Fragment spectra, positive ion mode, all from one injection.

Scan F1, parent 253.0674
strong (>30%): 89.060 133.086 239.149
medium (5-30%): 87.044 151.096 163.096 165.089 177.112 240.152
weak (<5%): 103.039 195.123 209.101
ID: Low-mass fragments fit 89.060 C4H9O2+, 87.044 C4H7O2+. Possible markers: 89.060 (polyethylene glycol unit). It comes off at 42 s.

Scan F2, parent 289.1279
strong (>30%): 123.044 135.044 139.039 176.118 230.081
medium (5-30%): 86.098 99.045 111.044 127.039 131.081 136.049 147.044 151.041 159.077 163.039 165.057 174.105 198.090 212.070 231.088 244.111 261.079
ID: Low-mass fragments fit 159.077 C6H11N2O3+, 131.081 C5H11N2O2+, 127.039 C6H7O3+, 123.044 C7H7O2+, 111.044 C6H7O2+. It comes off at 53 s.

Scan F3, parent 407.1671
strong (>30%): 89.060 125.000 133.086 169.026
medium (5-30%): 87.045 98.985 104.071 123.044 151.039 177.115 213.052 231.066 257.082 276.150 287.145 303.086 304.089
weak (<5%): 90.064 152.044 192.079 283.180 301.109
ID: Low-mass fragments fit 123.044 C7H7O2+, 104.071 C4H10NO2+, 89.060 C4H9O2+, 87.045 C4H7O2+. Possible markers: 89.060 (polyethylene glycol unit). It comes off at 91 s.

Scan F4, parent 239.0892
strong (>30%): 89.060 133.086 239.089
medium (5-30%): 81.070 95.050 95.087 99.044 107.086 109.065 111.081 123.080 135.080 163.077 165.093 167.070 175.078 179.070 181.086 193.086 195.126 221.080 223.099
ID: Ion C10H16NaO5+, likely [M+Na]+ of C10H16O5; structure open. Confidence 0.88. It comes off at 92 s.
Fragment ions: 81.070: C6H9+; 89.060: C4H9O2+; 95.050: C6H7O+; 99.044: C5H7O2+; 107.086: C8H11+; 109.065: C7H9O+; 111.081: C7H11O+; 123.080: C8H11O+; 135.080: C9H11O+; 167.070: C9H11O3+ (loss of CH5NaO2); 179.070: C10H11O3+ (loss of H5NaO2); 181.086: C10H13O3+ (loss of H3NaO2); 239.089: precursor

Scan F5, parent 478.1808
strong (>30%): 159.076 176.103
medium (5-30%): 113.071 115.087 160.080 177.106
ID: Low-mass fragments fit 159.076 C6H11N2O3+, 115.087 C5H11N2O+, 113.071 C5H9N2O+. It comes off at 93 s.

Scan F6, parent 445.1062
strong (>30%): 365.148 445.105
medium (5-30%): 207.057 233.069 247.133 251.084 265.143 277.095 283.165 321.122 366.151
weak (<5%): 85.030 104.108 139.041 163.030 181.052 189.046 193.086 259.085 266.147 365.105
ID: Ranked ion formulas (unconfirmed): C21H21N2O7S+ (score 0.27, explains 78%). It comes off at 105 s.

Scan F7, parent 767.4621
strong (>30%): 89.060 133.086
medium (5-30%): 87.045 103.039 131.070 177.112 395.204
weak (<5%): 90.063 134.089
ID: [M+H]+ of C34H70O18, probably HO-PEG17-OH, OCCOCCOCCOCCOCCOCCOCCOCCOCCOCCOCCOCCOCCOCCOCCOCCOCCO. Confidence 0.79. It comes off at 166 s.
Fragment ions: 87.045: C4H7O2+; 89.060: C4H9O2+ (*CCOCCO); 103.039: C4H7O3+; 131.070: C6H11O3+; 177.112: C8H17O4+ (*CCOCCOCCOCCO)
Structure candidates for C34H70O18 [M+H]+, most likely first: HO-PEG17-OH, OCCOCCOCCOCCOCCOCCOCCOCCOCCOCCOCCOCCOCCOCCOCCOCCOCCO 79%; something else 21%

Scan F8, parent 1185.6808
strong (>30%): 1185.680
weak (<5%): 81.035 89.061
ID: Ion formula probably C52H106NaO27+. Another ion of the same compound would help confirm this. It comes off at 185 s.

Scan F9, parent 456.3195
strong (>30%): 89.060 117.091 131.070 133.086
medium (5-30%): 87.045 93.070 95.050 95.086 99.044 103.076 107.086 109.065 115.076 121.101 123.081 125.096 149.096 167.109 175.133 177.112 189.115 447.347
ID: Low-mass fragments fit 149.096 C10H13O+, 131.070 C6H11O3+, 125.096 C8H13O+, 123.081 C8H11O+, 121.101 C9H13+, 117.091 C6H13O2+, 115.076 C6H11O2+, 109.065 C7H9O+, 107.086 C8H11+, 103.076 C5H11O2+, 99.044 C5H7O2+, 95.086 C7H11+, 95.050 C6H7O+, 93.070 C7H9+, 89.060 C4H9O2+, 87.045 C4H7O2+. Possible markers: 89.060 (polyethylene glycol unit). It comes off at 221 s.

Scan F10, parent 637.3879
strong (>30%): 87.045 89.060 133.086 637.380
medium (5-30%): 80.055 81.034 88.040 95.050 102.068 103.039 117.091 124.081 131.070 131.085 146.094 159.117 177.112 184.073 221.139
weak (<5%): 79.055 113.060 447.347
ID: Low-mass fragments fit 159.117 C12H15+, 131.085 C10H11+, 117.091 C6H13O2+, 103.039 C4H7O3+, 95.050 C6H7O+, 89.060 C4H9O2+, 88.040 C3H6NO2+, 87.045 C4H7O2+, 81.034 C5H5O+. Possible markers: 89.060 (polyethylene glycol unit). It comes off at 221 s.

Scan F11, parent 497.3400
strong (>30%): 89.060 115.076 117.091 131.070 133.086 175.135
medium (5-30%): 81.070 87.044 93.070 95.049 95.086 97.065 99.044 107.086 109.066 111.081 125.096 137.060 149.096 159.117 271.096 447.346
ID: Low-mass fragments fit 159.117 C12H15+, 117.091 C6H13O2+, 115.076 C6H11O2+, 111.081 C7H11O+, 107.086 C8H11+, 99.044 C5H7O2+, 97.065 C6H9O+, 95.086 C7H11+, 95.049 C6H7O+, 93.070 C7H9+, 89.060 C4H9O2+, 87.044 C4H7O2+, 81.070 C6H9+. Possible markers: 89.060 (polyethylene glycol unit). It comes off at 238 s.

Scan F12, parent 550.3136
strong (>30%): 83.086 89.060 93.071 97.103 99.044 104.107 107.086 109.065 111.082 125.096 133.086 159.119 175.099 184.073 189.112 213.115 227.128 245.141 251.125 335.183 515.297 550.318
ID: Low-mass fragments fit 125.096 C8H13O+, 109.065 C7H9O+, 107.086 C8H11+, 104.107 C5H14NO+, 99.044 C5H7O2+, 93.071 C7H9+, 89.060 C4H9O2+, 83.086 C6H11+. Possible markers: 104.107 (choline), 89.060 (polyethylene glycol unit). It comes off at 257 s.

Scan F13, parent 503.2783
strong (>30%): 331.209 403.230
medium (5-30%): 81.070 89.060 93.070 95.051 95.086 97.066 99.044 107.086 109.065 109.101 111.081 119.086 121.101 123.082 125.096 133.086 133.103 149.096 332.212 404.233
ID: Low-mass fragments fit 149.096 C10H13O+, 125.096 C8H13O+, 121.101 C9H13+, 119.086 C9H11+, 111.081 C7H11O+, 109.101 C8H13+, 109.065 C7H9O+, 107.086 C8H11+, 99.044 C5H7O2+, 95.086 C7H11+, 93.070 C7H9+, 89.060 C4H9O2+, 81.070 C6H9+. It comes off at 265 s.

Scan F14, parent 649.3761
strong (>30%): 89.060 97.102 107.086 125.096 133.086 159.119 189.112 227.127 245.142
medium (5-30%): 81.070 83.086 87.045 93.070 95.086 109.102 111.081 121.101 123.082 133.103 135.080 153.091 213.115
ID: Low-mass fragments fit 125.096 C8H13O+, 121.101 C9H13+, 111.081 C7H11O+, 109.102 C8H13+, 107.086 C8H11+, 97.102 C7H13+, 95.086 C7H11+, 93.070 C7H9+, 89.060 C4H9O2+, 87.045 C4H7O2+, 83.086 C6H11+, 81.070 C6H9+. Possible markers: 89.060 (polyethylene glycol unit). It comes off at 267 s.

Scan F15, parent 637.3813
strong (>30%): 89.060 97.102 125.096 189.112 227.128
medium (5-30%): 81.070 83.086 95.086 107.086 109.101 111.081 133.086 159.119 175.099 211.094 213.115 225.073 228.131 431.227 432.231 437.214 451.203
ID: Low-mass fragments fit 125.096 C8H13O+, 111.081 C7H11O+, 109.101 C8H13+, 107.086 C8H11+, 97.102 C7H13+, 95.086 C7H11+, 89.060 C4H9O2+, 83.086 C6H11+, 81.070 C6H9+. Possible markers: 89.060 (polyethylene glycol unit). It comes off at 272 s.

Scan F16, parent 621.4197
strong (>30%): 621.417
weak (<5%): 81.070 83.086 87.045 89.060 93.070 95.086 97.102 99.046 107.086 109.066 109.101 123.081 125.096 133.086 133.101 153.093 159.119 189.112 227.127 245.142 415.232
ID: Tentatively PPG (10), CC(O)COC(C)COC(C)COC(C)COC(C)COC(C)COC(C)COC(C)COC(C)COC(C)CO or a related isomer (C30H62O11, [M+Na]+). Another ion of the same compound would help confirm this. Confidence 0.68. It comes off at 280 s.
Fragment ions: 81.070: C6H9+; 83.086: C6H11+; 87.045: C4H7O2+; 89.060: C4H9O2+; 93.070: C7H9+; 95.086: C7H11+; 97.102: C7H13+; 107.086: C8H11+; 109.101: C8H13+; 123.081: C8H11O+; 125.096: C8H13O+; 189.112: C9H17O4+; 227.127: C12H19O4+; 621.417: precursor

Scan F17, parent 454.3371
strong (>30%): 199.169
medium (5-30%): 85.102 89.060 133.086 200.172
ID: Tentatively CCCCCCCCCC(=O)OCCOCCOCCOCCOCCOCCO (C22H44O8, [M+NH4]+). Confidence 0.52. It comes off at 302 s.
Fragment ions: 85.102: C6H13+; 89.060: C4H9O2+; 199.169: C12H23O2+
Structure candidates for C22H44O8 [M+NH4]+, most likely first: CCCCCCCCCC(=O)OCCOCCOCCOCCOCCOCCO 52%; something else 48%

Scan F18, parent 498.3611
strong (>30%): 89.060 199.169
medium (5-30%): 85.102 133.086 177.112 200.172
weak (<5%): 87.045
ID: Tentatively CCCCCCCCCC(=O)OCCOCCOCCOCCOCCOCCOCCO (C24H48O9, [M+NH4]+). Confidence 0.70. It comes off at 302 s.
Fragment ions: 85.102: C6H13+; 87.045: C4H7O2+; 89.060: C4H9O2+; 177.112: C8H17O4+; 199.169: C12H23O2+
Structure candidates for C24H48O9 [M+NH4]+, most likely first: CCCCCCCCCC(=O)OCCOCCOCCOCCOCCOCCOCCO 70%; something else 30%

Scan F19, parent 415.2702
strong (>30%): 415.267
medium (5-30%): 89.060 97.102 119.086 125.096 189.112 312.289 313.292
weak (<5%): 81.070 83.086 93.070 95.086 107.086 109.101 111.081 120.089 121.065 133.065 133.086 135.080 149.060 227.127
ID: Low-mass fragments fit 125.096 C8H13O+, 121.065 C8H9O+, 119.086 C9H11+, 111.081 C7H11O+, 109.101 C8H13+, 107.086 C8H11+, 97.102 C7H13+, 95.086 C7H11+, 93.070 C7H9+, 89.060 C4H9O2+, 83.086 C6H11+, 81.070 C6H9+. Possible markers: 89.060 (polyethylene glycol unit). It comes off at 303 s.

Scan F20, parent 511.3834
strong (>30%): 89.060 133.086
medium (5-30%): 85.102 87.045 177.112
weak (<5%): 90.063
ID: Tentatively CCCCCCCCCCOCCOCCOCCOCCOCCOCCOCCOCCO or a related isomer (C26H54O9, [M+H]+). Confidence 0.60. It comes off at 316 s.
Fragment ions: 85.102: C6H13+; 87.045: C4H7O2+; 89.060: C4H9O2+; 177.112: C8H17O4+
Structure candidates for C26H54O9 [M+H]+, most likely first: CCCCCCCCCCOCCOCCOCCOCCOCCOCCOCCOCCO 60%; something else 40%

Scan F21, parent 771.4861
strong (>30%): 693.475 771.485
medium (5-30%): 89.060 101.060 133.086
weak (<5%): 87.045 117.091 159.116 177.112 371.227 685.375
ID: Ion formula probably C39H72NaO13+. Another ion of the same compound would help confirm this. It comes off at 325 s.

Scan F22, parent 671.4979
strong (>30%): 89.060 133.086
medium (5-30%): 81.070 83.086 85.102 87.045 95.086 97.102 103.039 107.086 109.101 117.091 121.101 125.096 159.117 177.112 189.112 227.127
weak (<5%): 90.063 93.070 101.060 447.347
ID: Ion C34H71O12+, likely [M+H]+ of C34H70O12; structure open. Confidence 0.76. It comes off at 331 s.
Fragment ions: 81.070: C6H9+; 83.086: C6H11+; 85.102: C6H13+; 87.045: C4H7O2+; 89.060: C4H9O2+; 93.070: C7H9+; 95.086: C7H11+; 97.102: C7H13+; 101.060: C5H9O2+; 103.039: C4H7O3+; 107.086: C8H11+; 109.101: C8H13+; 117.091: C6H13O2+; 121.101: C9H13+; 125.096: C8H13O+; 159.117: C12H15+; 177.112: C8H17O4+; 189.112: C9H17O4+; 227.127: C12H19O4+
Structure candidates for C34H70O12 [M+H]+, most likely first: CCCCCCCCCCCCOCCOCCOCCOCCOCCOCCOCCOCCOCCOCCOCCO 40%; something else 60%

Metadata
Source given for the study: drinking fountain
MS platform: Q Exactive
Preparation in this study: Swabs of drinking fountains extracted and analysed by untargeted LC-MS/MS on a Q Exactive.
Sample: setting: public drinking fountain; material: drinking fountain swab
Project: Wide MS Course Human Habitat Group 5
